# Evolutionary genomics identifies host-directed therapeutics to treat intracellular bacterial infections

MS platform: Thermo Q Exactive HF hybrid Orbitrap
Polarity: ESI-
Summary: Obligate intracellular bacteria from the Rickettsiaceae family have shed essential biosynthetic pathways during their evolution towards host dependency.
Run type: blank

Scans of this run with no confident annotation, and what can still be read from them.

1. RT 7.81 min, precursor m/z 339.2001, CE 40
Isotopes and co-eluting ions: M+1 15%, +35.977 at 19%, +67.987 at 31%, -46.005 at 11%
88.021 54
148.927 53
183.011 417 C8H7O3S-
301.784 93
329.142 59
339.199 999 precursor
Interpretation: Best ion formula, uncertain: C19H31O3S-.

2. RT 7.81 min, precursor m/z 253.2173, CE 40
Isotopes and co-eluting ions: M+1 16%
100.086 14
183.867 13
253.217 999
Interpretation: Best ion formula, uncertain: C16H29O2-. This scan alone may not settle the call.

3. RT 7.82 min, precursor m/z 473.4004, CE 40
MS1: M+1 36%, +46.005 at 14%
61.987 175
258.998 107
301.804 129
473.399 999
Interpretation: Best ion formula, uncertain: C31H53O3-. This scan alone may not settle the call.

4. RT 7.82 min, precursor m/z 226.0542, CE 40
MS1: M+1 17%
57.033 999
57.082 101
61.987 272
109.984 99
135.181 100
141.001 300 C6H5O2S- (C4H7NO lost)
156.012 515 C6H6NO2S- (C4H6O lost)
166.032 138 C8H8NOS- (C2H4O2 lost)
184.043 599 C8H10NO2S- (C2H2O lost)
226.054 526 precursor
Interpretation: Best ion formula, uncertain: C10H12NO3S-. This spectrum alone may not be enough to confirm it.

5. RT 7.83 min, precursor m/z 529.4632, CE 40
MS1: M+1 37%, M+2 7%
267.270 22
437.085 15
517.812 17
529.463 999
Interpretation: Best ion formula, uncertain: C35H61O3-.

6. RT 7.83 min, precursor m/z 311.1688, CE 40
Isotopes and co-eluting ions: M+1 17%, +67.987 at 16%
54.973 31
106.862 29
145.951 27
183.011 395 C8H7O3S-
184.019 48
226.215 29
301.783 44
311.169 999 precursor
Interpretation: [M-H]- of C17H28O3S; a weak lead is C11-LAS, CCCCCCC(CCCC)c1ccc(S(=O)(=O)O)cc1 or something close to it. This scan alone may not settle the call.
Ranked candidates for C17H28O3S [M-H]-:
  C11-LAS, CCCCCCC(CCCC)c1ccc(S(=O)(=O)O)cc1, p=20%
  4-undecan-3-ylbenzenesulfonic acid, CCCCCCCCC(CC)c1ccc(S(=O)(=O)O)cc1, p=12%
  4-undecylbenzenesulfonic acid, CCCCCCCCCCCc1ccc(S(=O)(=O)O)cc1, p=3%
  other, p=65%

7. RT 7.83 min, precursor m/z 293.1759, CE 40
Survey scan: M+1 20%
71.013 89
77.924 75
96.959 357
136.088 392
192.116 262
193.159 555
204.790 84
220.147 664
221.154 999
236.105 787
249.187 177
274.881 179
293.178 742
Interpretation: Mass differences fit CO2 to 249.187. Ranked ion formulas (unconfirmed): C17H25O4- (score 0.91, explains 57%). Under C17H25O4-: peaks explained: 221.154 C14H21O2-, 193.159 C13H21O-, 71.013 C3H3O2-. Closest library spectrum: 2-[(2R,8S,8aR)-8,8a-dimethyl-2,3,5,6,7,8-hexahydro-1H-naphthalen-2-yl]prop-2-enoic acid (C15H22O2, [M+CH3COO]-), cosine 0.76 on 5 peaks; too weak to name it.

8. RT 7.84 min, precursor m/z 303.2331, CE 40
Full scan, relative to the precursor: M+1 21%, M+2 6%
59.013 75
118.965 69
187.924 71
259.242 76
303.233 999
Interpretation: Ion C20H31O2-, likely [M-H]- of C20H32O2; structure open.

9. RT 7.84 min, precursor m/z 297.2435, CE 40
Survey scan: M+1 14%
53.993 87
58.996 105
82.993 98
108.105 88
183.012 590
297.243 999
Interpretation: Best ion formula, uncertain: C18H33O3-.

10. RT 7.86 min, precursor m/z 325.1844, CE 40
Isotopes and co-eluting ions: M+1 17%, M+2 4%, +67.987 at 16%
54.075 29
61.987 58
75.921 28
183.011 458 C8H7O3S-
184.020 45
216.009 38
301.802 36
325.184 999 precursor
Interpretation: Composition C18H29O3S-; not identified further. Likely class: Benzene and substituted derivatives. This scan alone may not settle the call.

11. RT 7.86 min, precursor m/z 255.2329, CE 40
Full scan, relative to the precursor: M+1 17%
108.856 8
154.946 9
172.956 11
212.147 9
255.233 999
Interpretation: Best ion formula, uncertain: C16H31O2-.

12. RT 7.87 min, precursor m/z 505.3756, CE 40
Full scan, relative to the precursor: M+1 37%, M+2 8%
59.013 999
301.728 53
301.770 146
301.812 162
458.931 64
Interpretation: Best ion formula, uncertain: C27H53O8-. This scan alone may not settle the call.

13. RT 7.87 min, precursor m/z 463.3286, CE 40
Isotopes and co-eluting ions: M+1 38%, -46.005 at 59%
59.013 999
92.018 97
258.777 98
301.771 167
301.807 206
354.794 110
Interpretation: Best ion formula, uncertain: C24H47O8-. This scan alone may not settle the call.

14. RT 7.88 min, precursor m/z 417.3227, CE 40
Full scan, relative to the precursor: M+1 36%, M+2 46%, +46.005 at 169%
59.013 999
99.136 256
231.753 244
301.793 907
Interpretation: Best ion formula, uncertain: C23H45O6-. This ion alone may not settle the call. Some main peaks are unassigned, so the spectrum may be mixed.

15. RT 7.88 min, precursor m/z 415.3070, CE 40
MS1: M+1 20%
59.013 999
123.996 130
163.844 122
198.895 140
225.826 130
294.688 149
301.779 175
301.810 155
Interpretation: Best ion formula, uncertain: C23H43O6-. This scan alone may not settle the call. Some main peaks are unassigned, so the spectrum may be mixed.

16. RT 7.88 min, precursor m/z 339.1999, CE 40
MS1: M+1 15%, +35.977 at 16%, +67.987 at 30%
183.011 490 C8H7O3S-
270.118 59
294.189 60
301.801 69
339.200 999 precursor
Interpretation: Best ion formula, uncertain: C19H31O3S-.
Ranked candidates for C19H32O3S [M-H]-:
  4-tridecan-3-ylbenzenesulfonic acid, CCCCCCCCCCC(CC)c1ccc(S(=O)(=O)O)cc1, p=9%
  4-(5-methyldodecan-3-yl)benzenesulfonic acid, CCCCCCCC(C)CC(CC)c1ccc(S(=O)(=O)O)cc1, p=4%
  other, p=87%
